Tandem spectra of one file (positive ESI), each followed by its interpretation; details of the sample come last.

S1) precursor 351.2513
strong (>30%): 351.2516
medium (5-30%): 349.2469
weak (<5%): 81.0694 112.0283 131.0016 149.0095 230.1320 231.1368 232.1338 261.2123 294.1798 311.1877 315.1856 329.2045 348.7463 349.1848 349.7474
Best ion formula, uncertain: C19H36NaO4+. Another ion of the same compound would help confirm this. Retention time: 8.7 min.

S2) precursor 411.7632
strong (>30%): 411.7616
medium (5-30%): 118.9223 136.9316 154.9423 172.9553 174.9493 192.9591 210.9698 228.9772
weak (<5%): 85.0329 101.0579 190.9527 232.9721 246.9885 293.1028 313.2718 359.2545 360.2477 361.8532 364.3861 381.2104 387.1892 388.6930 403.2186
Reads as inorganic or metal-containing ion. (p = 0.65). Retention time: 8.4 min.

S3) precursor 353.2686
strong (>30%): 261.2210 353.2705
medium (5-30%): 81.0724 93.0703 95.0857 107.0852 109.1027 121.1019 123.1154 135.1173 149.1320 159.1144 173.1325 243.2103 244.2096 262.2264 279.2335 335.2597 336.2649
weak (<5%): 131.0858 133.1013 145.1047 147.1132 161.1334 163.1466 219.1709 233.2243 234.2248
Ion formula C21H37O4+; adduct and structure open. Retention time: 8.5 min.

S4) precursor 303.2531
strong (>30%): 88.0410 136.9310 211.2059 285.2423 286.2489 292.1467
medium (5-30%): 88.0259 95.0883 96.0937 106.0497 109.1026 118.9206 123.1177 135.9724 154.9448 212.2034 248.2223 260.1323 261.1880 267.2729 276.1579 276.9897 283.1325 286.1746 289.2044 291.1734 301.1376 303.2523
Tentatively the lipid MG 14:0 (C17H34O4, [M+H]+). Much of the strong signal is not assigned to this ion. Retention time: 8.6 min.

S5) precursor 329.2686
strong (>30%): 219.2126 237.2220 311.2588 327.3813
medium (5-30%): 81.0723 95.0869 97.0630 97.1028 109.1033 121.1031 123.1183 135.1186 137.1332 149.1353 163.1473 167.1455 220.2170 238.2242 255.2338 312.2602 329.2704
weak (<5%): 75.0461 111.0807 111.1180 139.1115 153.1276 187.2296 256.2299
Ion formula C19H37O4+; adduct and structure open. This scan alone may not settle the call. Retention time: 8.7 min.

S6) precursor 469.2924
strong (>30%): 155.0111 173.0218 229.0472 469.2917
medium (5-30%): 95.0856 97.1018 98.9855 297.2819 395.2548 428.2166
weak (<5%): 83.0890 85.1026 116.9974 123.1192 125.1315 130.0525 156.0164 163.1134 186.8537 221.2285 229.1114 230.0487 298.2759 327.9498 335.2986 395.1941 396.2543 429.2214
Tentatively the lipid LPG O-16:1 (C22H45O8P, [M+H]+). This scan alone may not settle the call. (p = 0.54). Retention time: 8.4 min.
Peak assignments: m/z 95.0856 C7H11+; m/z 97.1018 C7H13+; m/z 155.0111 C3H8O5P+; m/z 173.0218 C3H10O6P+; m/z 229.0472 C6H14O7P+; m/z 469.2917 precursor

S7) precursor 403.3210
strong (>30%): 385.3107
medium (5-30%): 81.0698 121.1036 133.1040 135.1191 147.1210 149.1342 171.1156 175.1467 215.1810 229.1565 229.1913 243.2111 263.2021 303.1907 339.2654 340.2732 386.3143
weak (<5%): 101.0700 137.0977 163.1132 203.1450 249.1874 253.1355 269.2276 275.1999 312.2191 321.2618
Ion formula C26H43O3+; adduct and structure open. This scan alone may not settle the call. (p = 0.96). Retention time: 8.7 min.
Peak assignments: m/z 81.0698 C6H9+; m/z 215.1810 C16H23+; m/z 243.2111 C18H27+; m/z 263.2021 C17H27O2+; m/z 385.3107 C26H41O2+

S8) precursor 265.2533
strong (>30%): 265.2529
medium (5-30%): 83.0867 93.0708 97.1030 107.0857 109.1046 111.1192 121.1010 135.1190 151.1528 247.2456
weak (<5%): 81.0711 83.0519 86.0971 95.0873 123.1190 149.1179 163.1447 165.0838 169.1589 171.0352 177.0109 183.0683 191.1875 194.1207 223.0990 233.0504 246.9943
By mass alone: 169.1589 C11H21O+, 121.1010 C9H13+, 107.0857 C8H11+, 93.0708 C7H9+. No confident formula. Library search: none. Retention time: 8.5 min.

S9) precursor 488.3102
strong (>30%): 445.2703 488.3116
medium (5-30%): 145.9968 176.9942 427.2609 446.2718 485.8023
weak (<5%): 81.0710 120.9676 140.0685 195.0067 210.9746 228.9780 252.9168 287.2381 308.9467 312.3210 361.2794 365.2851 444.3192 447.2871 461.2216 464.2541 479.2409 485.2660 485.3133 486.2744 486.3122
Best ion formula, uncertain: C23H48NNaO6P+. Retention time: 8.7 min.

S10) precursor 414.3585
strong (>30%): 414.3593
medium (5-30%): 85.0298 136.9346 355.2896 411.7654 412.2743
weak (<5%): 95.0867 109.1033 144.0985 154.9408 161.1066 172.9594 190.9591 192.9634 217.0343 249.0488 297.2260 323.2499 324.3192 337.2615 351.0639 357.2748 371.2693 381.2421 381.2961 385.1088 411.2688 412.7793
Best ion formula, uncertain: C24H48NO4+. This scan alone may not settle the call. Retention time: 8.4 min.

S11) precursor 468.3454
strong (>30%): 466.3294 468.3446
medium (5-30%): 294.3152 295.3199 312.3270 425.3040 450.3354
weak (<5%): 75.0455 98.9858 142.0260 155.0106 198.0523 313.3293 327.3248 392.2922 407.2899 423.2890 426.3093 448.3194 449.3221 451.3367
Ion formula C23H51NO6P+; adduct and structure open. Retention time: 8.6 min.

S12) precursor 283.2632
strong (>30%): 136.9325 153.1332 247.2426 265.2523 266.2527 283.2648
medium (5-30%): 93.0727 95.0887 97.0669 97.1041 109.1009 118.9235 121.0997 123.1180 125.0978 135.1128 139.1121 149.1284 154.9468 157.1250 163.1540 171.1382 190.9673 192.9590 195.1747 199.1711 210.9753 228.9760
Ion formula C18H35O2+; adduct and structure open. Much of the strong signal is not assigned to this ion. Retention time: 8.6 min.

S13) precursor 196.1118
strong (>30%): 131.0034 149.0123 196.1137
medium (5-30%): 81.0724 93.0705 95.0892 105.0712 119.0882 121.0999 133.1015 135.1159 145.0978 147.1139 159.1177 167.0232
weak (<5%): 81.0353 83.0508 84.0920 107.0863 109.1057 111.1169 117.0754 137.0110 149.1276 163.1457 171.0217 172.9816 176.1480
By mass alone: 159.1177 C12H15+, 147.1139 C6H15N2O2+, 133.1015 C10H13+, 107.0863 C8H11+, 93.0705 C7H9+. No confident formula. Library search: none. Retention time: 8.6 min.

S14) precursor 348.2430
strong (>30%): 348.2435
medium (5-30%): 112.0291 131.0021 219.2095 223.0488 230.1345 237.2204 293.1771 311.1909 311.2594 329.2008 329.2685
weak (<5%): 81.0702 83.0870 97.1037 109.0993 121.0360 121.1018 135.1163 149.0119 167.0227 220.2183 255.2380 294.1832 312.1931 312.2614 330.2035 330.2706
By mass alone: 121.1018 C9H13+, 81.0702 C6H9+. No confident formula. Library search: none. Retention time: 8.7 min.

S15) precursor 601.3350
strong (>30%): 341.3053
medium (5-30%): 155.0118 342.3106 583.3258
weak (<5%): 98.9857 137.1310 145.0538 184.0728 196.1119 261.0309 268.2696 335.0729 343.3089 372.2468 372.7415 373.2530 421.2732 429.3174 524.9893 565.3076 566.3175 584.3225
Tentatively the lipid LPI 18:0 (C27H53O12P, [M+H]+). This scan alone may not settle the call. (p = 0.69). Retention time: 8.6 min.
Peak assignments: m/z 155.0118 C3H8O5P+; m/z 341.3053 C21H41O3+; m/z 421.2732 C21H42O6P+; m/z 583.3258 C27H52O11P+

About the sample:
Species: Mus musculus
Acquired on: maXis
Sample metadata: health: NASH, obesity, HCC; method: reverse phase C18, ESI positive, maXis Impact HD; treatment: high-fat diet; antibiotics: none; genotype: wild type; extract: ethanol-water (9:1); strain: C57Bl/6; material: feces; time: 11 months
Project: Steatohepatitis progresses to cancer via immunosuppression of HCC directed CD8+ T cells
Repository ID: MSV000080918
